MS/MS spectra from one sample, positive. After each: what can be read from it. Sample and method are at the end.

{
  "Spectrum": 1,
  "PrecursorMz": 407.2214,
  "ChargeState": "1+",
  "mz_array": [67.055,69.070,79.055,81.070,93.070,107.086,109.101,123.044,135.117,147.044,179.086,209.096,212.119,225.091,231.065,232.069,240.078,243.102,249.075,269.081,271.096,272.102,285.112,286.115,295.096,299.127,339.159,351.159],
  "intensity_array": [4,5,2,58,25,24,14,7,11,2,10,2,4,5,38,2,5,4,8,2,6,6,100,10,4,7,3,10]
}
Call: By mass alone: 135.117 C10H15+, 123.044 C7H7O2+, 109.101 C8H13+, 107.086 C8H11+, 93.070 C7H9+, 81.070 C6H9+, 69.070 C5H9+. Retention 5.5 min.

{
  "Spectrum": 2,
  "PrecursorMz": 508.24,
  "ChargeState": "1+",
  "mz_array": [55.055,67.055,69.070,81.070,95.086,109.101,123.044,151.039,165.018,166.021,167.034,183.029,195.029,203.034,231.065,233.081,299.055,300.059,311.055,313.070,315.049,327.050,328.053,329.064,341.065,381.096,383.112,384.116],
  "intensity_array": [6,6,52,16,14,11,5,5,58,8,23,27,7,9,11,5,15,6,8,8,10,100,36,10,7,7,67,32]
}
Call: By mass alone: 165.018 C8H5O4+, 151.039 C8H7O3+, 123.044 C7H7O2+, 109.101 C8H13+, 95.086 C7H11+, 81.070 C6H9+, 69.070 C5H9+, 67.055 C5H7+. Retention 5.5 min.

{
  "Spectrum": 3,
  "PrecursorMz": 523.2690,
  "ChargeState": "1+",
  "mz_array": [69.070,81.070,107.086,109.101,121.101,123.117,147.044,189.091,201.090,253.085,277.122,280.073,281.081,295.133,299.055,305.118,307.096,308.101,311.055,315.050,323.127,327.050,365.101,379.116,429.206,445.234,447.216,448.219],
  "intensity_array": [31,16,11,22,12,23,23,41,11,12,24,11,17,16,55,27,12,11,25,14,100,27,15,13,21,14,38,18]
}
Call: By mass alone: 123.117 C9H15+, 109.101 C8H13+, 107.086 C8H11+, 81.070 C6H9+, 69.070 C5H9+. Retention 5.5 min.

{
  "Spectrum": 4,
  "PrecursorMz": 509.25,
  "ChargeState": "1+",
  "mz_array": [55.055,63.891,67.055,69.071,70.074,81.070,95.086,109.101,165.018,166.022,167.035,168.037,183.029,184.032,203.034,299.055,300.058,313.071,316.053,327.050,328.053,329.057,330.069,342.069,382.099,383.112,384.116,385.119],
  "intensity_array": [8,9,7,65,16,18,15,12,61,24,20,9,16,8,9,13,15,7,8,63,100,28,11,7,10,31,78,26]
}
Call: By mass alone: 109.101 C8H13+, 95.086 C7H11+, 81.070 C6H9+. Retention 5.5 min.

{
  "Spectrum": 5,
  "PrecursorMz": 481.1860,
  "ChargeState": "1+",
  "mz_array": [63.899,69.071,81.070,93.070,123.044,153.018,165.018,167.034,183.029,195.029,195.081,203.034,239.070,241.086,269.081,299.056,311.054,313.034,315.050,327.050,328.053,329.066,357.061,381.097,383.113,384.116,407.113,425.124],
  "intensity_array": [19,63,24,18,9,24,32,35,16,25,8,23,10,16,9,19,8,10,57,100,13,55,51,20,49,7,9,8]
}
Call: Likely calcium adduct ion: CaC18H36N3O7Cl+. (p = 0.54). Retention 5.6 min.

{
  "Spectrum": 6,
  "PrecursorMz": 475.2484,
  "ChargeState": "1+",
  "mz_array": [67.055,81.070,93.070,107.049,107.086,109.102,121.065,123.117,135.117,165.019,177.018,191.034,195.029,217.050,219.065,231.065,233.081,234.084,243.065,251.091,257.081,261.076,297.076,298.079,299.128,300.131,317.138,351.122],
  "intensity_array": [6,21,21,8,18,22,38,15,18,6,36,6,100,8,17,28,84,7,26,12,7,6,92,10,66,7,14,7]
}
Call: By mass alone: 135.117 C10H15+, 123.117 C9H15+, 121.065 C8H9O+, 109.102 C8H13+, 107.086 C8H11+, 107.049 C7H7O+, 93.070 C7H9+, 81.070 C6H9+. Retention 5.6 min.

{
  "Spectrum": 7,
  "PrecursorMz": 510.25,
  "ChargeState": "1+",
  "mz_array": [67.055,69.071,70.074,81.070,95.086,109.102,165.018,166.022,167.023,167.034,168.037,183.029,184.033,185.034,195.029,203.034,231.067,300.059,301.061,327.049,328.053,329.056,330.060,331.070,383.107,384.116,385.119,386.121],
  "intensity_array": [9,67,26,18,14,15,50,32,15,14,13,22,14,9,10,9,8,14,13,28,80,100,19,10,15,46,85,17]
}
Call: By mass alone: 109.102 C8H13+, 95.086 C7H11+, 81.070 C6H9+. Retention 5.6 min.

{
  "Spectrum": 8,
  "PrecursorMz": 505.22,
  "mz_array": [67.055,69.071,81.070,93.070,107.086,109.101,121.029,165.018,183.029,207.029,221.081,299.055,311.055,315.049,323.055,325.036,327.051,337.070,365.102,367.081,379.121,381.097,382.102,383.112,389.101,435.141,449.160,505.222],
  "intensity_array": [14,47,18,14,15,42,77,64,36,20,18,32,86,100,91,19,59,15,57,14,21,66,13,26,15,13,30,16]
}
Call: By mass alone: 109.101 C8H13+, 107.086 C8H11+, 93.070 C7H9+, 81.070 C6H9+, 69.071 C5H9+, 67.055 C5H7+. Retention 5.6 min.

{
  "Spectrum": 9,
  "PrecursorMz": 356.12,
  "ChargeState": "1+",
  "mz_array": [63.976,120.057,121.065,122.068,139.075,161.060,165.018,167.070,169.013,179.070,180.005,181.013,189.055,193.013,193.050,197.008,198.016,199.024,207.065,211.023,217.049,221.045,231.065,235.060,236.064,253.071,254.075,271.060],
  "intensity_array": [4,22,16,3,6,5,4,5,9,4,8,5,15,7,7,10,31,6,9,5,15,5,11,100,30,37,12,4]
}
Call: Ion formula probably C20H19O6+. What was isolated is the M+1 isotope of that ion. (p = 0.76). Retention 5.6 min.

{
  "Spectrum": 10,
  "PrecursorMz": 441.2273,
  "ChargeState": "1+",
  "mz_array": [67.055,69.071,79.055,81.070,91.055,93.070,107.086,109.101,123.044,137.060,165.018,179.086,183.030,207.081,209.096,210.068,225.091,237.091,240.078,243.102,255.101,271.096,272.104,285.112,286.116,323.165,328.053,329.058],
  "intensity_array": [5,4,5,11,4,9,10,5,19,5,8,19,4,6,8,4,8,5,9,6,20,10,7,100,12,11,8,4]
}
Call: By mass alone: 123.044 C7H7O2+, 109.101 C8H13+, 107.086 C8H11+, 93.070 C7H9+, 81.070 C6H9+. Retention 5.6 min.

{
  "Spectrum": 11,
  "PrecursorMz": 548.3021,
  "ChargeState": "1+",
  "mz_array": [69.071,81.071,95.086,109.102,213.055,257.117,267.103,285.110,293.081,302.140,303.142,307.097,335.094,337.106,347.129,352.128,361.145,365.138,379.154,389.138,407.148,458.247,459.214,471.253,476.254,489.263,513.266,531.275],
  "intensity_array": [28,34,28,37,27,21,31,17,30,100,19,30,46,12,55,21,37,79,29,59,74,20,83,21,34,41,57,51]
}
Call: By mass alone: 109.102 C8H13+, 81.071 C6H9+. Retention 5.6 min.

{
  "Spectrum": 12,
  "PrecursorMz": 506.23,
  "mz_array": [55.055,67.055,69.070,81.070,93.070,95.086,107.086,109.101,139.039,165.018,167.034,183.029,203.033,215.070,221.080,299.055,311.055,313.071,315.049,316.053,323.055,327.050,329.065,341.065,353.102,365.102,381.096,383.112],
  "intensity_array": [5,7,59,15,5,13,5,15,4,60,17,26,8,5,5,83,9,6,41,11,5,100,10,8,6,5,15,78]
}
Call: By mass alone: 165.018 C8H5O4+, 109.101 C8H13+, 95.086 C7H11+, 81.070 C6H9+, 69.070 C5H9+, 67.055 C5H7+. Retention 5.6 min.

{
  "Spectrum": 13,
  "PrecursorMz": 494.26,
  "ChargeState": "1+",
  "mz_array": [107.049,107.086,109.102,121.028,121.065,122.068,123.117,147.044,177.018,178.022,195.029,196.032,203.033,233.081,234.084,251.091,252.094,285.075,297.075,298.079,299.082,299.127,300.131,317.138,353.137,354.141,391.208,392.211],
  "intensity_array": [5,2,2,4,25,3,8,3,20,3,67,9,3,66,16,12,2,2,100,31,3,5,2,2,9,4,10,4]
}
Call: Ion formula probably C30H37O6+. What was isolated is the M+1 isotope of that ion. (p = 0.76). Retention 5.6 min.

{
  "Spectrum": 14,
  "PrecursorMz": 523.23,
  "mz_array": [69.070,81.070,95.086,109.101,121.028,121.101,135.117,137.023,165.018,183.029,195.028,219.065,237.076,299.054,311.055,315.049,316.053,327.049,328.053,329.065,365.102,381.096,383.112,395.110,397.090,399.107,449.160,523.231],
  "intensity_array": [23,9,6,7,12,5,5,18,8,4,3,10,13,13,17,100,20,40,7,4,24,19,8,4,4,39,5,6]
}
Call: By mass alone: 165.018 C8H5O4+, 137.023 C7H5O3+, 109.101 C8H13+, 95.086 C7H11+, 81.070 C6H9+, 69.070 C5H9+. Retention 5.6 min.

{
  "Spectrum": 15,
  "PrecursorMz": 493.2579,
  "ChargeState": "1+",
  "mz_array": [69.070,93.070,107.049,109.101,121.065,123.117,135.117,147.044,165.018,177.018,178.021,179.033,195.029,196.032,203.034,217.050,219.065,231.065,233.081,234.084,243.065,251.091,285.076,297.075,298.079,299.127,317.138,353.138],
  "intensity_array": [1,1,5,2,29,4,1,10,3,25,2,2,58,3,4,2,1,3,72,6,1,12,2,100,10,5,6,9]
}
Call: By mass alone: 121.065 C8H9O+. Retention 5.7 min.

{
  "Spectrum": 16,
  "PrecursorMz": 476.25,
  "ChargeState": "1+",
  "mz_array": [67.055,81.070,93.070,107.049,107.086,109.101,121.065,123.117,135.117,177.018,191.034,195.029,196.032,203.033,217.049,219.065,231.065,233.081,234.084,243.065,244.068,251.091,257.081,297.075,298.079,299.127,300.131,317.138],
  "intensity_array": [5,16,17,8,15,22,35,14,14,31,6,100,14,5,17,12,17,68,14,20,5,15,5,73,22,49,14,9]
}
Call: Ion formula probably C30H35O5+. What was isolated is the M+1 isotope of that ion. (p = 0.62). Retention 5.7 min.

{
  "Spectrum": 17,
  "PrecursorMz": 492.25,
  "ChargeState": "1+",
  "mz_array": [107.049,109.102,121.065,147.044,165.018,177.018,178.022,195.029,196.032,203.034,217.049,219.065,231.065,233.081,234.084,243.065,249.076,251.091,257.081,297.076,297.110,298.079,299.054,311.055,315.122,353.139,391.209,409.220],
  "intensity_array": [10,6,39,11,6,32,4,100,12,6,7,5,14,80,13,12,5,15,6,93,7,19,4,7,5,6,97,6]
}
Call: By mass alone: 121.065 C8H9O+, 109.102 C8H13+, 107.049 C7H7O+. Retention 5.7 min.

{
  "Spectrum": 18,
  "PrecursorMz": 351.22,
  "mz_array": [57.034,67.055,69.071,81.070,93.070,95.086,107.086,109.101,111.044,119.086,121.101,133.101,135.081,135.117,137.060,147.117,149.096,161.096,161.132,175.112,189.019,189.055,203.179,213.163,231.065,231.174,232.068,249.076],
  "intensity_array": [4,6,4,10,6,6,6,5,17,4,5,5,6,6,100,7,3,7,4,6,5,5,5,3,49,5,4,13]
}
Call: By mass alone: 147.117 C11H15+, 135.117 C10H15+, 135.081 C9H11O+, 133.101 C10H13+, 111.044 C6H7O2+, 107.086 C8H11+, 95.086 C7H11+, 93.070 C7H9+, 81.070 C6H9+, 67.055 C5H7+. Retention 5.7 min.

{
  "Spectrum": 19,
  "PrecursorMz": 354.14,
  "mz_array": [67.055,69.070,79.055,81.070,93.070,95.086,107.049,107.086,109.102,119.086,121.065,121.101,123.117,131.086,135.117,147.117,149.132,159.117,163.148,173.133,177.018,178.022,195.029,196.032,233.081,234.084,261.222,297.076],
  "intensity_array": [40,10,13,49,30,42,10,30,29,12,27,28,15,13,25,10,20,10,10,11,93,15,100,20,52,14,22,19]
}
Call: By mass alone: 149.132 C11H17+, 147.117 C11H15+, 135.117 C10H15+, 131.086 C10H11+, 123.117 C9H15+, 121.065 C8H9O+, 119.086 C9H11+, 109.102 C8H13+, 107.086 C8H11+, 107.049 C7H7O+, 95.086 C7H11+, 93.070 C7H9+, 81.070 C6H9+, 69.070 C5H9+. Retention 5.7 min.

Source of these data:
Organism or sample type: Euphorbiaceae
Acquired on: Q-Exactive Plus
Preparation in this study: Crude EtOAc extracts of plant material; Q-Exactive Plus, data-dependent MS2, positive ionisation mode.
Method: Q-Exactive Plus, ddMS2, positive mode
Material: plant crude extract
Setting: New Caledonia
Extract: ethyl acetate
Dataset: New Caledonian Euphorbiaceae part1
Tags: euphorbiaceae, new-caledonia
Accession: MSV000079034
